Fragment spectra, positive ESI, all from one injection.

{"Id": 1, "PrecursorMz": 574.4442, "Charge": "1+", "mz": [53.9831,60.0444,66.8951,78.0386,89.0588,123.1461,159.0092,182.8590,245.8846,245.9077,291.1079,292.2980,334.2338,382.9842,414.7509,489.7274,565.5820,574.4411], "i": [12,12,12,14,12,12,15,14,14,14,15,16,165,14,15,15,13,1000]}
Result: Ion formula probably C33H61NNaO5+. A better scan would help confirm this. Eluted at 12.5 min.
Peaks:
60.0444 = C2H6NO+
292.2980 = C20H38N+
334.2338 = C18H33NNaO3+
574.4411 = C33H61NNaO5+ (precursor)

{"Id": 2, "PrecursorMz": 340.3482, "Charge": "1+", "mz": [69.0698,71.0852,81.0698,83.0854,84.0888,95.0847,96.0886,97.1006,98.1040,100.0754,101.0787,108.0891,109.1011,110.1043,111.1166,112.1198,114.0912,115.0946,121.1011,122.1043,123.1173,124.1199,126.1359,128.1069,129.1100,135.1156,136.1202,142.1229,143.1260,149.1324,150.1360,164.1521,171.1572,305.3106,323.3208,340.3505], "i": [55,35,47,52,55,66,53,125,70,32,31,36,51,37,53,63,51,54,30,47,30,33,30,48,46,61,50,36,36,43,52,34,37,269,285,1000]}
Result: Precursor loses NH3 to 323.3208, H2O + NH3 to 305.3106. Low-mass fragments fit 128.1069 C7H14NO+, 121.1011 C9H13+, 114.0912 C6H12NO+, 111.1166 C8H15+, 109.1011 C8H13+, 100.0754 C5H10NO+, 97.1006 C7H13+, 83.0854 C6H11+, 81.0698 C6H9+, 71.0852 C5H11+, 69.0698 C5H9+. No formula scored well. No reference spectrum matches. Eluted at 11.5 min.

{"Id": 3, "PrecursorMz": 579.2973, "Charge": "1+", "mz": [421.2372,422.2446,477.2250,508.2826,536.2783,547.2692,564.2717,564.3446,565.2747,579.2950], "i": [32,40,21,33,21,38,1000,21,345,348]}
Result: C35H39N4O4+; most likely C35H38N4O4 as [M+H]+. No structure assigned. Eluted at 11.5 min.
Candidates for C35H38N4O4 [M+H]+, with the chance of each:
CCC1=C(C)C2=NC1=CC1=C(C)C3=C(O)CC(=C4NC(=C(C)C5=NC(=C2)C(C(C)=O)=C5C)C(C)C4CCC(=O)OC)C3=N1 (0.14)
CCC(O)=C1C2=NC(=C1C)C=C1NC(=C3CC(=O)C4=C(C)C(=CC5=NC(=C2)C(C)=C5CC)N=C34)C(CCC(=O)OC)C1C (0.09)
none of these (0.77)
Peaks:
564.2717 = C34H36N4O4+•
579.2950 = C35H39N4O4+ (precursor)

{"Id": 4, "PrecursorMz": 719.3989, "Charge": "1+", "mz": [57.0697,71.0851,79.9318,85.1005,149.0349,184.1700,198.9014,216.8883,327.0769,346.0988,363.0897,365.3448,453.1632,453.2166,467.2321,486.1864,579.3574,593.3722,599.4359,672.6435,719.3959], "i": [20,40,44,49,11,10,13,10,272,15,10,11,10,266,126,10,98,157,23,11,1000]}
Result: Low-mass fragments fit 85.1005 C6H13+, 71.0851 C5H11+, 57.0697 C4H9+. No formula scored well. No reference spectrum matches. Eluted at 12.4 min.

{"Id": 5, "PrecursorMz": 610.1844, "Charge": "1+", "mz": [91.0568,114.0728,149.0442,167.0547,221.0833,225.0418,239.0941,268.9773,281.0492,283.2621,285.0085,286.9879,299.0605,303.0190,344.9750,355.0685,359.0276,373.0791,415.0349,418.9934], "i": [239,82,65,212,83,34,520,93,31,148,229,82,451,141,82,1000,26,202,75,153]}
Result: Likely siloxane background ion. Eluted at 13.7 min.

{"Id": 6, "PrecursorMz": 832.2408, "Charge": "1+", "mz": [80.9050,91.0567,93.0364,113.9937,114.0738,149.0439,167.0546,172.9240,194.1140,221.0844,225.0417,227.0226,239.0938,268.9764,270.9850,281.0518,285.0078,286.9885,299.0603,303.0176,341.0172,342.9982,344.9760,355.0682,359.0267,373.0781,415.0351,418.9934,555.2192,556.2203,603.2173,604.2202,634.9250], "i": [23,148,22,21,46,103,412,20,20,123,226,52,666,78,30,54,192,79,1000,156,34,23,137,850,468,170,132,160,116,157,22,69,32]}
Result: Likely siloxane background ion. Eluted at 13.5 min.

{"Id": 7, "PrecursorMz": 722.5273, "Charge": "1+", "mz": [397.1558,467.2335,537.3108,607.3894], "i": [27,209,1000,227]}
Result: Ion formula probably C45H73NO4P+. This ion alone may not settle the call. Eluted at 12.9 min.
Peaks:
467.2335 = C28H36O4P+
537.3108 = C33H46O4P+
607.3894 = C38H56O4P+

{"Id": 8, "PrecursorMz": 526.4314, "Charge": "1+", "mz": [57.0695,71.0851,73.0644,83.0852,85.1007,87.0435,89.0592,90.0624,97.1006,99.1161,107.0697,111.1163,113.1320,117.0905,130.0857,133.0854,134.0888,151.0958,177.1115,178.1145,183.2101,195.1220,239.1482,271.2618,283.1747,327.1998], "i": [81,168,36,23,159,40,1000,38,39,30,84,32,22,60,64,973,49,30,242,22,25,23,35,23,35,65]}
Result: [M+NH4]+ of C27H56O8; a weak lead is CCCCCCCCCCCCCOCCOCCOCCOCCOCCOCCOCCO or something close to it. Class: Organooxygen compounds. Eluted at 11.4 min.
Candidates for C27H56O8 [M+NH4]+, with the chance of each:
CCCCCCCCCCCCCOCCOCCOCCOCCOCCOCCOCCO (0.68)
CC(C)CCCCCCCCCCOCCOCCOCCOCCOCCOCCOCCO (0.04)
none of these (0.28)
Peaks:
57.0695 = C4H9+
71.0851 = C5H11+
85.1007 = C6H13+
107.0697 = C4H11O3+
117.0905 = C6H13O2+
327.1998 = C14H31O8+

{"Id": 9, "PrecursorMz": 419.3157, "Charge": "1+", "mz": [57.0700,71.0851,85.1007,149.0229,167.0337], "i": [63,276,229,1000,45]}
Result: Tentative formulas, best first: C26H43O4+, score 0.90. The first would be C26H42O4 as [M+H]+. If C26H43O4+: assigned ions: 167.0337 C8H7O4+, 149.0229 C8H5O3+, 85.1007 C6H13+, 71.0851 C5H11+, 57.0700 C4H9+. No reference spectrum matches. Eluted at 11.6 min.

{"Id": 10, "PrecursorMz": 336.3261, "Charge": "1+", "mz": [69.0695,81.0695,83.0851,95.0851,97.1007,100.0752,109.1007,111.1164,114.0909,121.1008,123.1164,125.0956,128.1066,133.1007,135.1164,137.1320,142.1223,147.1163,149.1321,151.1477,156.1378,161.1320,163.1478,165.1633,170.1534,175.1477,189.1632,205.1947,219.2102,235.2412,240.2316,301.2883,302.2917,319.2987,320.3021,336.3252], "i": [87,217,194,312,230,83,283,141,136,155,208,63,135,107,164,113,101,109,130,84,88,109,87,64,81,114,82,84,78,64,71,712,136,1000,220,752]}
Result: A weak lead: FA 22:2 amide, C22H41NO, [M+H]+. Eluted at 11.4 min.
Peaks:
69.0695 = C5H9+
81.0695 = C6H9+
83.0851 = C6H11+
95.0851 = C7H11+
97.1007 = C7H13+
100.0752 = C5H10NO+
109.1007 = C8H13+
111.1164 = C8H15+
114.0909 = C6H12NO+
121.1008 = C9H13+
123.1164 = C9H15+
125.0956 = C8H13O+
128.1066 = C7H14NO+
133.1007 = C10H13+
135.1164 = C10H15+
137.1320 = C10H17+
142.1223 = C8H16NO+
147.1163 = C11H15+
149.1321 = C11H17+
151.1477 = C11H19+
156.1378 = C9H18NO+
161.1320 = C12H17+
163.1478 = C12H19+
165.1633 = C12H21+
170.1534 = C10H20NO+
175.1477 = C13H19+
205.1947 = C15H25+
219.2102 = C16H27+
235.2412 = C17H31+
240.2316 = C15H30NO+ (loss of C7H12)
301.2883 = C22H37+ (loss of H2O + NH3)
319.2987 = C22H39O+ (loss of NH3)
336.3252 = C22H42NO+ (precursor)

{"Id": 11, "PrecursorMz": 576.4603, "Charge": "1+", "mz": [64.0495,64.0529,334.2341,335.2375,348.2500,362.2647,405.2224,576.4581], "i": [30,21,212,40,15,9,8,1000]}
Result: [M+Na]+ of C33H63NO5; probably NAGly 15:0/16:0, CCCCCCCCCCCCCCC(=O)OC(CCCCCCCC)CCCCCCC(=O)NCC(=O)O or a near isomer. Class: Carboxylic acids and derivatives. Eluted at 13.1 min.
Candidates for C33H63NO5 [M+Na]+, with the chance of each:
Topostin B-553, CCCCCCCCCCCCCC(CC(=O)NCC(=O)O)OC(=O)CCCCCCCCCCCC(C)C (0.29)
NAGly 15:0/16:0, CCCCCCCCCCCCCCC(=O)OC(CCCCCCCC)CCCCCCC(=O)NCC(=O)O (0.26)
CC(C)CCCCCCCCCCCC(=O)OC(CCCCCCCCCCC(C)C)CC(=O)NCC(=O)O (0.08)
CC(C)CCCCCCCCCCCC(CC(=O)NCC(=O)O)OC(=O)CCCCCCCCCCC(C)C (0.05)
none of these (0.32)
Peaks:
334.2341 = C18H33NNaO3+
348.2500 = C19H35NNaO3+
362.2647 = C20H37NNaO3+
576.4581 = C33H63NNaO5+ (precursor)

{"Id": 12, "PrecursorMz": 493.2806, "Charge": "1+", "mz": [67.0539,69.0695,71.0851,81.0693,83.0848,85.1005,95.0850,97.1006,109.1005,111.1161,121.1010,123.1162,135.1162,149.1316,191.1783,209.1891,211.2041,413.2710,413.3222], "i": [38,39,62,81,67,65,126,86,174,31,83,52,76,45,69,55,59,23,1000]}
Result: Ion formula probably C22H46NaO8S+. Eluted at 11.6 min.
Candidates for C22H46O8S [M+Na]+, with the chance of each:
CCCCCCCCCCCCCCOCCOCCOCCOCCOS(=O)(=O)O (0.17)
CCCCCCCCCCCCCCCCOCC(O)COCC(O)COS(=O)(=O)O (in silico) (0.03)
none of these (0.80)
Peaks:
71.0851 = C5H11+
81.0693 = C6H9+
83.0848 = C6H11+
85.1005 = C6H13+
95.0850 = C7H11+
97.1006 = C7H13+
109.1005 = C8H13+
121.1010 = C9H13+
123.1162 = C9H15+
135.1162 = C10H15+
149.1316 = C11H17+
191.1783 = C14H23+
209.1891 = C14H25O+
211.2041 = C14H27O+
413.3222 = C22H46NaO5+ (loss of SO3)

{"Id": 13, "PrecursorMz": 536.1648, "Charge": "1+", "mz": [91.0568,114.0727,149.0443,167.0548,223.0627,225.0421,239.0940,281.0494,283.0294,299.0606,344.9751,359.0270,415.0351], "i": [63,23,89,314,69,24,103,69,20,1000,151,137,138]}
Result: Likely siloxane background ion. Eluted at 12.6 min.

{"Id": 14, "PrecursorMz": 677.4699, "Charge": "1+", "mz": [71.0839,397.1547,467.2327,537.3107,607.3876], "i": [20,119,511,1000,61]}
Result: Ion formula probably C43H66O4P+. Eluted at 12.9 min.
Candidates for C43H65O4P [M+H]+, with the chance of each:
CCC(C)(C)c1ccc(OP(=O)(Oc2ccc(C(C)(C)CC)cc2C(C)(C)CC)Oc2ccc(C(C)(C)CC)cc2C(C)(C)CC)cc1 (in silico) (0.17)
none of these (0.83)
Peaks:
397.1547 = C23H26O4P+
467.2327 = C28H36O4P+
537.3107 = C33H46O4P+
607.3876 = C38H56O4P+ (loss of C5H10)

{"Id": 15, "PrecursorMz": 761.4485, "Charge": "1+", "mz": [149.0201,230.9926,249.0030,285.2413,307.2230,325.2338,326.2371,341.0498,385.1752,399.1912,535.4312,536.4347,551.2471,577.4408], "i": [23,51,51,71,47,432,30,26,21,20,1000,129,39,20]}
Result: A weak lead: SQDG 28:0, C37H70O12S, [M+Na]+. Eluted at 12.1 min.
Peaks:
230.9926 = C6H8NaO6S+
285.2413 = C17H33O3+
307.2230 = C17H32NaO3+
325.2338 = C17H34NaO4+
535.4312 = C31H60NaO5+

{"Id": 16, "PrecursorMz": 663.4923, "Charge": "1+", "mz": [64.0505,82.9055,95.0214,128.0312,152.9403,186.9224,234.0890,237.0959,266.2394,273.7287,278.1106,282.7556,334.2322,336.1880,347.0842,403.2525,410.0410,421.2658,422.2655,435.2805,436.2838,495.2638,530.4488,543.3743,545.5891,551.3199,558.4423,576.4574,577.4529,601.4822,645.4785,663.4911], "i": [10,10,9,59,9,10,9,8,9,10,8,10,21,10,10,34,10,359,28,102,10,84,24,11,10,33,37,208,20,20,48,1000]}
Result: [M+Na]+ of C36H68N2O7; a weak lead is Topostin D (D640), CCCCCCCCCCCCCC(CC(=O)NCC(=O)NC(CO)C(=O)O)OC(=O)CCCCCCCCCCCC(C)C or something close to it. Class: Carboxylic acids and derivatives. Eluted at 12.5 min.
Candidates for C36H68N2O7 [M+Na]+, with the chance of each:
CC(C)CCCCCCCCCCCC(=O)OC(CCCCCCCCCCC(C)C)CC(=O)NCC(=O)NC(CO)C(=O)O (0.30)
Topostin D (D640), CCCCCCCCCCCCCC(CC(=O)NCC(=O)NC(CO)C(=O)O)OC(=O)CCCCCCCCCCCC(C)C (0.11)
NAGlySer 15:0/16:0, CCCCCCCCCCCCCCC(=O)OC(CCCCCCCC)CCCCCCC(=O)NCC(=O)NC(CO)C(=O)O (0.04)
CC(C)CCCCCCCCCCCC(CC(=O)NCC(=O)NC(CO)C(=O)O)OC(=O)CCCCCCCCCCC(C)C (in silico) (0.03)
none of these (0.52)
Peaks:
128.0312 = C3H7NNaO3+
421.2658 = C21H38N2NaO5+
435.2805 = C22H40N2NaO5+
576.4574 = C33H63NNaO5+ (loss of C3H5NO2)
577.4529 = C32H62N2NaO5+ (loss of C4H6O2)
645.4785 = C36H66N2NaO6+ (loss of H2O)
663.4911 = C36H68N2NaO7+ (precursor)

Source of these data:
Source given for the study: environmental samples
Acquired on: LTQ Orbitrap Elite
Study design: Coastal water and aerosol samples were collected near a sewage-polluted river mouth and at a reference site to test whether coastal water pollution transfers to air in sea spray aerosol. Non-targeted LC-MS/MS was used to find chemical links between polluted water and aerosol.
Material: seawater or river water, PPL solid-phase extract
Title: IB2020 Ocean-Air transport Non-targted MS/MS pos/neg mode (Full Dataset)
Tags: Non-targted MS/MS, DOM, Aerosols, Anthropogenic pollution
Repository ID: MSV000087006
